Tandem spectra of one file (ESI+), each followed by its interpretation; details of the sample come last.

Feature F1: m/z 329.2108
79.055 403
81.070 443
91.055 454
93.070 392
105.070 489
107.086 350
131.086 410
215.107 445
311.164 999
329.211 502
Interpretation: Ion C21H29O3+, likely [M+H]+ of C21H28O3; structure open. Confidence 0.85. Elutes at 615 s.
Peak assignments: 329.211 C21H29O3+ precursor; 215.107 C14H15O2+ (loss of C7H14O); 131.086 C10H11+ (loss of C11H18O3); 107.086 C8H11+; 105.070 C8H9+; 93.070 C7H9+; 91.055 C7H7+; 81.070 C6H9+; 79.055 C6H7+
Chance of each structure for C21H28O3 [M+H]+: Segesterone, C=C1CC2C3CCC4=CC(=O)CCC4C3CCC2(C)C1(O)C(C)=O: 13%; COC1(C)C=C(C)C(C=CC(C)=CC=CC(C)=CC(=O)O)C(C)=C1: 5%; none of these: 82%

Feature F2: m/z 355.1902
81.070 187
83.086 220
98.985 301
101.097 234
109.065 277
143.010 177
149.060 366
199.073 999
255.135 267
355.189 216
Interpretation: Best ion formula, uncertain: C22H27O4+. Confidence 0.59. Elutes at 618 s.
Peak assignments: 355.189 C22H27O4+ precursor; 149.060 C9H9O2+; 109.065 C7H9O+; 101.097 C6H13O+; 83.086 C6H11+; 81.070 C6H9+

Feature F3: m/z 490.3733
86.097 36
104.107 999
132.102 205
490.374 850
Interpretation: [M+H]+ of C26H51NO7; probably LDGCC 16:0, CCCCCCCCCCCCCCCC(=O)OCC(O)COC(OCC[N+](C)(C)C)C(=O)[O-] or a near isomer. Confidence 0.84. Elutes at 622 s.
Peak assignments: 490.374 C26H52NO7+ precursor; 132.102 C6H14NO2+; 104.107 C5H14NO+
Chance of each structure for C26H51NO7 [M+H]+: LDGCC 16:0, CCCCCCCCCCCCCCCC(=O)OCC(O)COC(OCC[N+](C)(C)C)C(=O)[O-]: 84%; none of these: 16%

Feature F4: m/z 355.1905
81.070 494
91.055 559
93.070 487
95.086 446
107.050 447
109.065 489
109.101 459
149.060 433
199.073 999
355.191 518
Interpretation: Best ion formula, uncertain: C22H27O4+. Confidence 0.59. Elutes at 624 s.
Peak assignments: 355.191 C22H27O4+ precursor; 149.060 C9H9O2+; 109.101 C8H13+; 109.065 C7H9O+; 107.050 C7H7O+; 95.086 C7H11+; 93.070 C7H9+; 91.055 C7H7+; 81.070 C6H9+

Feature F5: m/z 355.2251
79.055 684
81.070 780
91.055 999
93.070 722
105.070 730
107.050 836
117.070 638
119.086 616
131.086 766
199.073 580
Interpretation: Best ion formula, uncertain: C23H31O3+. Confidence 0.78. Elutes at 627 s.
Peak assignments: 131.086 C10H11+; 119.086 C9H11+; 117.070 C9H9+; 107.050 C7H7O+; 105.070 C8H9+; 93.070 C7H9+; 91.055 C7H7+; 81.070 C6H9+; 79.055 C6H7+

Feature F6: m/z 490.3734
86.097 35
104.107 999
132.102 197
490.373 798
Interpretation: [M+H]+ of C26H51NO7; probably LDGCC 16:0, CCCCCCCCCCCCCCCC(=O)OCC(O)COC(OCC[N+](C)(C)C)C(=O)[O-] or a near isomer. Confidence 0.84. Elutes at 628 s.
Peak assignments: 490.373 C26H52NO7+ precursor; 132.102 C6H14NO2+; 104.107 C5H14NO+
Chance of each structure for C26H51NO7 [M+H]+: LDGCC 16:0, CCCCCCCCCCCCCCCC(=O)OCC(O)COC(OCC[N+](C)(C)C)C(=O)[O-]: 84%; none of these: 16%

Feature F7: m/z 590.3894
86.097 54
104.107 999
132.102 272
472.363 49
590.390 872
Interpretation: Fragments with one fitting formula: 132.102 C6H14NO2+, 104.107 C5H14NO+, 86.097 C5H12N+. Ranked ion formulas (unconfirmed): C30H56NO10+ (100% of fragment height). Elutes at 629 s.

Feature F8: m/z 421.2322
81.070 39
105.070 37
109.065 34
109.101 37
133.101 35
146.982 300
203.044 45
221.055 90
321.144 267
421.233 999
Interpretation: [M+Na]+ of C18H39O7P, probably Tri(butoxyethyl)phosphate, CCCCOCCOP(=O)(OCCOCCCC)OCCOCCCC. Likely class: Organic phosphoric acids and derivatives. Confidence 0.77. Elutes at 630 s.
Peak assignments: 421.233 C18H39NaO7P+ precursor; 321.144 C12H27NaO6P+ (loss of C6H12O); 221.055 C6H15NaO5P+; 203.044 C6H13NaO4P+; 146.982 C2H5NaO4P+; 133.101 C10H13+; 109.101 C8H13+; 109.065 C7H9O+; 105.070 C8H9+; 81.070 C6H9+
Chance of each structure for C18H39O7P [M+Na]+: Tri(butoxyethyl)phosphate, CCCCOCCOP(=O)(OCCOCCCC)OCCOCCCC: 77%; tris[2-(2-methylpropoxy)ethyl] phosphate, CC(C)COCCOP(=O)(OCCOCC(C)C)OCCOCC(C)C: 6%; tris(6-hydroxyhexyl) phosphate, O=P(OCCCCCCO)(OCCCCCCO)OCCCCCCO: 3%; none of these: 14%

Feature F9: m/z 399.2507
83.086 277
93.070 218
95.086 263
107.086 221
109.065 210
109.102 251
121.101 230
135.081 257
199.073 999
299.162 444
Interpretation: Best ion formula, uncertain: C23H36NaO4+. Confidence 0.58. Elutes at 632 s.
Peak assignments: 299.162 C17H24NaO3+ (loss of C6H12O); 199.073 C11H12NaO2+; 135.081 C9H11O+; 121.101 C9H13+; 109.102 C8H13+; 109.065 C7H9O+; 107.086 C8H11+; 95.086 C7H11+; 93.070 C7H9+; 83.086 C6H11+

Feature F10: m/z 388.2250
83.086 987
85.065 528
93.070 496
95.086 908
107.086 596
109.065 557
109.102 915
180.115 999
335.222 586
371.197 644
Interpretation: Fragments with one fitting formula: 109.102 C8H13+, 109.065 C7H9O+, 107.086 C8H11+, 95.086 C7H11+, 93.070 C7H9+, 85.065 C5H9O+, 83.086 C6H11+. Ranked ion formulas (unconfirmed): C18H34N3O4S+ (94% of fragment height). Elutes at 633 s.

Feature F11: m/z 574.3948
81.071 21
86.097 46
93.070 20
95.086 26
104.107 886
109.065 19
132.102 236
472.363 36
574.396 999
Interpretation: Fragments with one fitting formula: 132.102 C6H14NO2+, 104.107 C5H14NO+, 86.097 C5H12N+. Ranked ion formulas (unconfirmed): C30H56NO9+ (100% of fragment height). Elutes at 633 s.

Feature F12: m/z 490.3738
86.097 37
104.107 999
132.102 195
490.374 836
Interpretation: [M+H]+ of C26H51NO7; probably LDGCC 16:0, CCCCCCCCCCCCCCCC(=O)OCC(O)COC(OCC[N+](C)(C)C)C(=O)[O-] or a near isomer. Confidence 0.84. Elutes at 634 s.
Peak assignments: 490.374 C26H52NO7+ precursor; 132.102 C6H14NO2+; 104.107 C5H14NO+
Chance of each structure for C26H51NO7 [M+H]+: LDGCC 16:0, CCCCCCCCCCCCCCCC(=O)OCC(O)COC(OCC[N+](C)(C)C)C(=O)[O-]: 84%; none of these: 16%

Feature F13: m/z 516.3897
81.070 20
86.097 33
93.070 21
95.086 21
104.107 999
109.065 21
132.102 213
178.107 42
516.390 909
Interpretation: [M+H]+ of C28H53NO7; a weak lead is LDGCC 18:1, CCCCCCCCC=CCCCCCCCC(=O)OCC(O)COC(OCC[N+](C)(C)C)C(=O)[O-] or something close to it. Confidence 0.62. Elutes at 634 s.
Peak assignments: 516.390 C28H54NO7+ precursor; 178.107 C7H16NO4+; 132.102 C6H14NO2+; 104.107 C5H14NO+
Chance of each structure for C28H53NO7 [M+H]+: LDGCC 18:1, CCCCCCCCC=CCCCCCCCC(=O)OCC(O)COC(OCC[N+](C)(C)C)C(=O)[O-]: 62%; none of these: 38%

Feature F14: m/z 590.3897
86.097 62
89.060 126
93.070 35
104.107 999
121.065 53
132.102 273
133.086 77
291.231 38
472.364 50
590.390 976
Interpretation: Ranked ion formulas (unconfirmed): C30H56NO10+ (100% of fragment height). Assuming C30H56NO10+: fragments: 472.364 C26H50NO6+, 133.086 C6H13O3+, 121.065 C8H9O+, 89.060 C4H9O2+. Elutes at 635 s.

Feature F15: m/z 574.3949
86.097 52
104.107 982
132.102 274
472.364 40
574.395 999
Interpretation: Ranked ion formulas (unconfirmed): C30H56NO9+ (100% of fragment height). Assuming C30H56NO9+: main product ions: 472.364 C26H50NO6+, 132.102 C6H14NO2+, 104.107 C5H14NO+, 86.097 C5H12N+. Elutes at 640 s.

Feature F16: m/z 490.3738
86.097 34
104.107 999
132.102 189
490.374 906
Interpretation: [M+H]+ of C26H51NO7; probably LDGCC 16:0, CCCCCCCCCCCCCCCC(=O)OCC(O)COC(OCC[N+](C)(C)C)C(=O)[O-] or a near isomer. Confidence 0.84. Elutes at 640 s.
Peak assignments: 490.374 C26H52NO7+ precursor; 132.102 C6H14NO2+; 104.107 C5H14NO+
Chance of each structure for C26H51NO7 [M+H]+: LDGCC 16:0, CCCCCCCCCCCCCCCC(=O)OCC(O)COC(OCC[N+](C)(C)C)C(=O)[O-]: 84%; none of these: 16%

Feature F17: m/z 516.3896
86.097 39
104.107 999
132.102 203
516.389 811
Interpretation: [M+H]+ of C28H53NO7; a weak lead is LDGCC 18:1, CCCCCCCCC=CCCCCCCCC(=O)OCC(O)COC(OCC[N+](C)(C)C)C(=O)[O-] or something close to it. Confidence 0.63. Elutes at 641 s.
Peak assignments: 516.389 C28H54NO7+ precursor; 132.102 C6H14NO2+; 104.107 C5H14NO+
Chance of each structure for C28H53NO7 [M+H]+: LDGCC 18:1, CCCCCCCCC=CCCCCCCCC(=O)OCC(O)COC(OCC[N+](C)(C)C)C(=O)[O-]: 63%; none of these: 37%

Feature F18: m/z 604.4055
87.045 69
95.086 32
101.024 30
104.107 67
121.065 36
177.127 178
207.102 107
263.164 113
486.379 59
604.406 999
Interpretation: Best ion formula, uncertain: C32H54N5O6+. The call may need more than this one scan. Confidence 0.58. Elutes at 643 s.
Peak assignments: 604.406 C32H54N5O6+ precursor; 263.164 C16H23O3+; 207.102 C12H15O3+; 177.127 C12H17O+; 121.065 C8H9O+; 104.107 C5H14NO+; 101.024 C4H5O3+; 95.086 C7H11+; 87.045 C4H7O2+

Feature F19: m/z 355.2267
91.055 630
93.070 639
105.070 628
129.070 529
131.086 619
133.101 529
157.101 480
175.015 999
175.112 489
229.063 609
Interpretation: Composition C23H31O3+; not identified further. Confidence 1.00. Elutes at 643 s.
Peak assignments: 175.112 C12H15O+ (loss of C11H16O2); 157.101 C12H13+ (loss of C11H18O3); 133.101 C10H13+; 131.086 C10H11+; 129.070 C10H9+; 105.070 C8H9+; 93.070 C7H9+; 91.055 C7H7+

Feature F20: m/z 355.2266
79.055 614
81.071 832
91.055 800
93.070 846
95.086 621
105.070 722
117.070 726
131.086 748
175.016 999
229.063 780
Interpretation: Composition C23H31O3+; not identified further. Confidence 1.00. Elutes at 650 s.
Peak assignments: 131.086 C10H11+; 117.070 C9H9+; 105.070 C8H9+; 95.086 C7H11+; 93.070 C7H9+; 91.055 C7H7+; 81.071 C6H9+; 79.055 C6H7+

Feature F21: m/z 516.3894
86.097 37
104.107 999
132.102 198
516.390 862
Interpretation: [M+H]+ of C28H53NO7; a weak lead is LDGCC 18:1, CCCCCCCCC=CCCCCCCCC(=O)OCC(O)COC(OCC[N+](C)(C)C)C(=O)[O-] or something close to it. Confidence 0.63. Elutes at 653 s.
Peak assignments: 516.390 C28H54NO7+ precursor; 132.102 C6H14NO2+; 104.107 C5H14NO+
Chance of each structure for C28H53NO7 [M+H]+: LDGCC 18:1, CCCCCCCCC=CCCCCCCCC(=O)OCC(O)COC(OCC[N+](C)(C)C)C(=O)[O-]: 63%; none of these: 37%

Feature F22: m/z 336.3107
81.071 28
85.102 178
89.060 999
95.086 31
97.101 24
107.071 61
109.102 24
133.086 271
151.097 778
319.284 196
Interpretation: [M+NH4]+ of C18H38O4; probably Triethylene Glycol Monododecyl Ether, CCCCCCCCCCCCOCCOCCOCCO or a near isomer. Likely class: Organooxygen compounds. Confidence 0.72. Elutes at 653 s.
Peak assignments: 319.284 C18H39O4+ (loss of NH3); 151.097 C6H15O4+ (loss of C12H27N); 107.071 C4H11O3+; 85.102 C6H13+
Chance of each structure for C18H38O4 [M+NH4]+: Triethylene Glycol Monododecyl Ether, CCCCCCCCCCCCOCCOCCOCCO: 72%; 2-[2-[2-(10-methylundecoxy)ethoxy]ethoxy]ethanol, CC(C)CCCCCCCCCOCCOCCOCCO: 6%; 2-[2-[2-(3-methylundecoxy)ethoxy]ethoxy]ethanol, CCCCCCCCC(C)CCOCCOCCOCCO: 5%; 2-[2-[2-(9-methylundecoxy)ethoxy]ethoxy]ethanol, CCC(C)CCCCCCCCOCCOCCOCCO: 4%; 2-[2-[2-(5-methylundecoxy)ethoxy]ethoxy]ethanol, CCCCCCC(C)CCCCOCCOCCOCCO: 3%; none of these: 10%

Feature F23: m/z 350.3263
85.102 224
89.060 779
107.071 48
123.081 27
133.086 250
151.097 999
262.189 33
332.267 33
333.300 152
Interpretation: [M+NH4]+ of C19H40O4; a weak lead is 2-[2-(2-tridecoxyethoxy)ethoxy]ethanol, CCCCCCCCCCCCCOCCOCCOCCO or something close to it. Likely class: Organooxygen compounds. Confidence 0.52. Elutes at 657 s.
Peak assignments: 333.300 C19H41O4+ (loss of NH3); 151.097 C6H15O4+ (loss of C13H29N); 107.071 C4H11O3+; 85.102 C6H13+
Chance of each structure for C19H40O4 [M+NH4]+: 2-[2-(2-tridecoxyethoxy)ethoxy]ethanol, CCCCCCCCCCCCCOCCOCCOCCO: 43%; 2-[2-[2-(11-methyldodecoxy)ethoxy]ethoxy]ethanol, CC(C)CCCCCCCCCCOCCOCCOCCO: 3%; none of these: 54%

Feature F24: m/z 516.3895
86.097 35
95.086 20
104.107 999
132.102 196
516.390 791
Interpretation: [M+H]+ of C28H53NO7; a weak lead is LDGCC 18:1, CCCCCCCCC=CCCCCCCCC(=O)OCC(O)COC(OCC[N+](C)(C)C)C(=O)[O-] or something close to it. Confidence 0.63. Elutes at 658 s.
Peak assignments: 516.390 C28H54NO7+ precursor; 132.102 C6H14NO2+; 104.107 C5H14NO+
Chance of each structure for C28H53NO7 [M+H]+: LDGCC 18:1, CCCCCCCCC=CCCCCCCCC(=O)OCC(O)COC(OCC[N+](C)(C)C)C(=O)[O-]: 63%; none of these: 37%

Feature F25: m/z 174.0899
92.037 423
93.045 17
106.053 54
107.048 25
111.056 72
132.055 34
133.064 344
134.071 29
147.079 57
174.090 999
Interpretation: Neutral losses: HCN to 147.079. Fragments with one fitting formula: 134.071 C7H8N3+, 132.055 C7H6N3+. Elutes at 659 s.

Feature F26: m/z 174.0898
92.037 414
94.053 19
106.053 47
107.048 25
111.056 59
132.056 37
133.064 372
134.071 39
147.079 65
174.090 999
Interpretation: Neutral losses: HCN to 147.079. Fragments with one fitting formula: 134.071 C7H8N3+, 132.056 C7H6N3+. Elutes at 665 s.

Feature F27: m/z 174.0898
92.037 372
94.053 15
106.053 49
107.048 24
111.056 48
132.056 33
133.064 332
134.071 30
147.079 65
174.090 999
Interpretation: Neutral losses: HCN to 147.079. Fragments with one fitting formula: 134.071 C7H8N3+, 132.056 C7H6N3+. Elutes at 670 s.

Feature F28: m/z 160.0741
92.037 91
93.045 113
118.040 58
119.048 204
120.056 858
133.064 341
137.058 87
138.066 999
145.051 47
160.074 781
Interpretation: Neutral losses: HCN to 133.064. Fragments with one fitting formula: 120.056 C6H6N3+, 118.040 C6H4N3+, 93.045 C5H5N2+. Elutes at 672 s.

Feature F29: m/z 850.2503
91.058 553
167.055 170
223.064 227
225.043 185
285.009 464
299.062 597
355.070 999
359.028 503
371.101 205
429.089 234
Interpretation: Reads as siloxane background ion. Confidence 0.95. Elutes at 674 s.

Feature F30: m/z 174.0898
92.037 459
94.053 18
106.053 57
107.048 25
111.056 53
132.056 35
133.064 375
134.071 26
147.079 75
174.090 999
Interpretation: Neutral losses: HCN to 147.079. Fragments with one fitting formula: 134.071 C7H8N3+, 132.056 C7H6N3+. Elutes at 676 s.

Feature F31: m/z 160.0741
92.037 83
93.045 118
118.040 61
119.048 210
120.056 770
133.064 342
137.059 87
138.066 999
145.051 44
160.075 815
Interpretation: Neutral losses: HCN to 133.064. Fragments with one fitting formula: 120.056 C6H6N3+, 118.040 C6H4N3+, 93.045 C5H5N2+. Elutes at 678 s.

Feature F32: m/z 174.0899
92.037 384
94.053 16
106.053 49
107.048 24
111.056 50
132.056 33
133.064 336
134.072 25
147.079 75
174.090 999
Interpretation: Neutral losses: HCN to 147.079. Fragments with one fitting formula: 134.072 C7H8N3+, 132.056 C7H6N3+. Elutes at 681 s.

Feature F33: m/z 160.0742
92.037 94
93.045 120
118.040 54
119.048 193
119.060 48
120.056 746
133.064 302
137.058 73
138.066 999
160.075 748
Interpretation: Neutral losses: HCN to 133.064. Fragments with one fitting formula: 120.056 C6H6N3+, 118.040 C6H4N3+, 93.045 C5H5N2+. Elutes at 683 s.

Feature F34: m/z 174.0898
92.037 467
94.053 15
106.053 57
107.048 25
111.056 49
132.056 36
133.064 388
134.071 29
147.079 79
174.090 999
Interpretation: Neutral losses: HCN to 147.079. Fragments with one fitting formula: 134.071 C7H8N3+, 132.056 C7H6N3+. Elutes at 686 s.

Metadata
Source given for the study: environmental samples
Mass spectrometer: Q Exactive
Extract: PPL solid-phase extraction
Method: positive mode
Material: seawater dissolved organic matter
Project: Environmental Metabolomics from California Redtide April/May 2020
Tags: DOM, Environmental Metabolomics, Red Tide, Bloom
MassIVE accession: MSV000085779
